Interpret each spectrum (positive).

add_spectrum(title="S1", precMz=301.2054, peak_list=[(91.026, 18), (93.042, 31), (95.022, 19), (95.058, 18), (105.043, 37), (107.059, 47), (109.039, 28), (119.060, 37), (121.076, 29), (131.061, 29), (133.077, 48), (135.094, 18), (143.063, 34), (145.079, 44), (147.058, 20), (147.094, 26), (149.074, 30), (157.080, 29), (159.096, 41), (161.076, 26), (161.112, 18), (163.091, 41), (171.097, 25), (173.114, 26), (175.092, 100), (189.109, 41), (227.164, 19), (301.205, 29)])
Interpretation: Not annotated. Retention time: 383 s.

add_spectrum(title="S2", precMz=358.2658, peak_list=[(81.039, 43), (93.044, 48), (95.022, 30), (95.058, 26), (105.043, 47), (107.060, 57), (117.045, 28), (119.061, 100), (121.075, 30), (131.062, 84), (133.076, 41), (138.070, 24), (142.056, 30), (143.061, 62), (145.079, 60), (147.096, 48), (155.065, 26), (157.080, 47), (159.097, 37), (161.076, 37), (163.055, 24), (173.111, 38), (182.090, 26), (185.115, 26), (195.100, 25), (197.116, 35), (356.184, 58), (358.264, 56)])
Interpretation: Small ions: 117.045 C7H5N2+, 107.060 C6H7N2+. Retention time: 166 s.

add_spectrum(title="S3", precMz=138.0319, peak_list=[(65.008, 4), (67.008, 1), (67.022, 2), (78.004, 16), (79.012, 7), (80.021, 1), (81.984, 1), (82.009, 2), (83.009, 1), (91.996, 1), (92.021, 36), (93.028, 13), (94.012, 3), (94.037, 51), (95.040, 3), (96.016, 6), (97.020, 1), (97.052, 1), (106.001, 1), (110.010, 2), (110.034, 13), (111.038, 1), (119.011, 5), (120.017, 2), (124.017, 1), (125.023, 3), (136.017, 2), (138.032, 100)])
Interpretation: Small ions: 125.023 C6H5O3+. Retention time: 17 s.

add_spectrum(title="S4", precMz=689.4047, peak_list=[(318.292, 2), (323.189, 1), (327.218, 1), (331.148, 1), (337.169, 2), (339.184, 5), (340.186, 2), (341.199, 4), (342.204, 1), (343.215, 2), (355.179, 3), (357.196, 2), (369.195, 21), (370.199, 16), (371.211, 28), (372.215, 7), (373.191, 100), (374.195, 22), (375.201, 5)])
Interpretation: Formula candidates: C34H61N2O10S+ 0.12. Retention time: 284 s.

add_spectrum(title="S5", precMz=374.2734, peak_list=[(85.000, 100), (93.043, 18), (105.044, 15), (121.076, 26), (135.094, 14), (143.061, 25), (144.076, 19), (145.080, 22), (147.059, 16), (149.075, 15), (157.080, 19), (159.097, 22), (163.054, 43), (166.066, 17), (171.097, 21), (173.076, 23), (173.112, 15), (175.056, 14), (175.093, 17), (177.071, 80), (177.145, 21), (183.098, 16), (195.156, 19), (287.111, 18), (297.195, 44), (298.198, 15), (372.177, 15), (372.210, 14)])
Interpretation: Small ions: 144.076 C5H10N3O2+, 143.061 C9H7N2+, 121.076 C7H9N2+. Retention time: 125 s.

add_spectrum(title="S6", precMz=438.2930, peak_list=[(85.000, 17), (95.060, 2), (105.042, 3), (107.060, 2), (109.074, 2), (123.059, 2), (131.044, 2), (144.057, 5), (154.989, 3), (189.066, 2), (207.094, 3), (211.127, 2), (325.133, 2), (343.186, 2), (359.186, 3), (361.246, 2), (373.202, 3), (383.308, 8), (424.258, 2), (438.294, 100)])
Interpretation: Small ions: 107.060 C6H7N2+, 95.060 C5H7N2+. Retention time: 426 s.

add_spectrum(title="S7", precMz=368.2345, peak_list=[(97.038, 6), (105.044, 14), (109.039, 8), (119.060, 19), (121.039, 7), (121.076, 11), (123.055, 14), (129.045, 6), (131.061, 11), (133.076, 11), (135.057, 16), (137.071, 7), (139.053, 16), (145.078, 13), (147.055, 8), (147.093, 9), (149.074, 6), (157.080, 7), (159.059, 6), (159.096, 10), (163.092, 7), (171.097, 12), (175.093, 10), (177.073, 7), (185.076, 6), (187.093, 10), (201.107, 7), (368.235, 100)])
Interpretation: Small ions: 137.071 C7H9N2O+, 129.045 C8H5N2+, 123.055 C6H7N2O+, 121.076 C7H9N2+, 119.060 C7H7N2+. Retention time: 24 s.

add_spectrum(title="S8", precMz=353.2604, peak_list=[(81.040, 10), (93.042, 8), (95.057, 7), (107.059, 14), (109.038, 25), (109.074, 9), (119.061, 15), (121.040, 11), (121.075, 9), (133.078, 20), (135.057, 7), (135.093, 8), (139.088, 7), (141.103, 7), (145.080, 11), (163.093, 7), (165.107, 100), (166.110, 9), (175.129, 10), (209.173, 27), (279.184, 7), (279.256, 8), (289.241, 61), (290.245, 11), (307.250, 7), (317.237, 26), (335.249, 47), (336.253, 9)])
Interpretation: Neutral losses: H2O to 335.249. Small ions: 119.061 C7H7N2+. Retention time: 354 s.

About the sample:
Sample origin: Sarcophyton trocheliophorum
MS platform: maXis
Study design: Crude extracts of Sarcophyton soft corals collected around Palau were profiled by LC-MS/MS to explore cembranoid diterpene chemistry. Samples cover two species and genetic clades from several reef sites, alongside reference cembranoid standards and blanks.
Sample: material: soft coral crude extract; latitude and longitude as deposited: 7.70 N, 134.56 E; method: C18 reverse phase, ESI positive, maXis; extract: dichloromethane-methanol (1:1)
Dataset: Sarcophyton coral samples from Palau
